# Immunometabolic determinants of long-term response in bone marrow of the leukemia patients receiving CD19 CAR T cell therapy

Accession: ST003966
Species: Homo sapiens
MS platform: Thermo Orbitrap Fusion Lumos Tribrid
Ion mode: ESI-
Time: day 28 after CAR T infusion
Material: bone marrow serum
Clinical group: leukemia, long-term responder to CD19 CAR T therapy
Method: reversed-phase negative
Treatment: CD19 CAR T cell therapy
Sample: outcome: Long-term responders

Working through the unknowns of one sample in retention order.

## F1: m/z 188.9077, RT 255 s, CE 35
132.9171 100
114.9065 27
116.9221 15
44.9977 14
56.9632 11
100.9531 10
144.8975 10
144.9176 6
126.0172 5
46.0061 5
Likely inorganic or metal-containing ion. (p = 0.80)

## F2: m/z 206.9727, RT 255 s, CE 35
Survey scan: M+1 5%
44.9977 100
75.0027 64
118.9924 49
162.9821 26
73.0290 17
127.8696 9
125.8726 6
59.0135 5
Precursor loses CO2 to 162.9821. No confident formula. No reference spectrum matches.

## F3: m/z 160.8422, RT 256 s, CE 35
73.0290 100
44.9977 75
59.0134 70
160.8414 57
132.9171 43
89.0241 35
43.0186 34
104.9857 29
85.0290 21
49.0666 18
No confident formula. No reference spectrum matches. The spectrum may be mixed.

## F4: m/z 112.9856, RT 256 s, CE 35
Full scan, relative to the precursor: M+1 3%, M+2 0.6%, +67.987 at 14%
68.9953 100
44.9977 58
[M-H]- of C2HF3O2, probably Trifluoroacetic acid, O=C(O)C(F)(F)F. Class: Carboxylic acids and derivatives. (p = 0.81).
Candidates for C2HF3O2 [M-H]-, with the chance of each: Trifluoroacetic acid, O=C(O)C(F)(F)F 0.81 | not listed 0.19
Peaks: 68.9953 CF3- (CO2 lost)

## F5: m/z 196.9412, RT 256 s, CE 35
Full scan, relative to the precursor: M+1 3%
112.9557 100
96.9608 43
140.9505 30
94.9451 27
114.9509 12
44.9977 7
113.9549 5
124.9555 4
Likely inorganic or metal-containing ion. (p = 0.80)

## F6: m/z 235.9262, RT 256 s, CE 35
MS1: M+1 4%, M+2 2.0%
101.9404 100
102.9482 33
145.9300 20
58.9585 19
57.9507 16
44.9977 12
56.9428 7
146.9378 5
Likely inorganic or metal-containing ion. (p = 0.80)

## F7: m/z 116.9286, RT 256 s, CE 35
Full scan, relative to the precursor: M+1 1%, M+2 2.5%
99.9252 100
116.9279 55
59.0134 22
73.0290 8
No confident formula. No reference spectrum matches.

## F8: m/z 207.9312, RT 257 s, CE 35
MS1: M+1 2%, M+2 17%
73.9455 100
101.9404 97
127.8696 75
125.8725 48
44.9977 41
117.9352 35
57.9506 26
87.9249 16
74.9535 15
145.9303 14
Likely inorganic or metal-containing ion. (p = 0.80)

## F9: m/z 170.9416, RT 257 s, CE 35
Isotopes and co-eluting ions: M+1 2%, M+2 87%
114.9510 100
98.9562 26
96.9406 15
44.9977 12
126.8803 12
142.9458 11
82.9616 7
Likely inorganic or metal-containing ion. (p = 0.80)

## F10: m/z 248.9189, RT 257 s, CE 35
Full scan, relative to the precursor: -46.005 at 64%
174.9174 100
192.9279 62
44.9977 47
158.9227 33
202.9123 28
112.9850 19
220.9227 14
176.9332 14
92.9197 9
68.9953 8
Likely inorganic or metal-containing ion. (p = 0.80)

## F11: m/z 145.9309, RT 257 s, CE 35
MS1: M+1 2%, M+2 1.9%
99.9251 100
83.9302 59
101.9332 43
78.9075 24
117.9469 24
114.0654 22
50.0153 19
Likely inorganic or metal-containing ion. (p = 0.80)

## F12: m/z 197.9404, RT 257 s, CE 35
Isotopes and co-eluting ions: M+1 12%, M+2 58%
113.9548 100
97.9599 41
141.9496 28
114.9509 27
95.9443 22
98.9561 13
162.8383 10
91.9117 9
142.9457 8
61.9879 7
Likely inorganic or metal-containing ion. (p = 0.80)

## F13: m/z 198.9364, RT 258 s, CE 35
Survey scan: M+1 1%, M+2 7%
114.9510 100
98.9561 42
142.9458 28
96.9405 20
Likely inorganic or metal-containing ion. (p = 0.80)

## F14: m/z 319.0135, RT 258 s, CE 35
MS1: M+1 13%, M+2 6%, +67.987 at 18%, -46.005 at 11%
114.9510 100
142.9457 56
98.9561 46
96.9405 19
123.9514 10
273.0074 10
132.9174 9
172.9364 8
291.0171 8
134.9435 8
Likely inorganic or metal-containing ion. (p = 0.80)

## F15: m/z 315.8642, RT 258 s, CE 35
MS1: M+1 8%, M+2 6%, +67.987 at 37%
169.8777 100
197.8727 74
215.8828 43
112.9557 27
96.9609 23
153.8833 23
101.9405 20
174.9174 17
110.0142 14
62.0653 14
Likely inorganic or metal-containing ion. (p = 0.80)
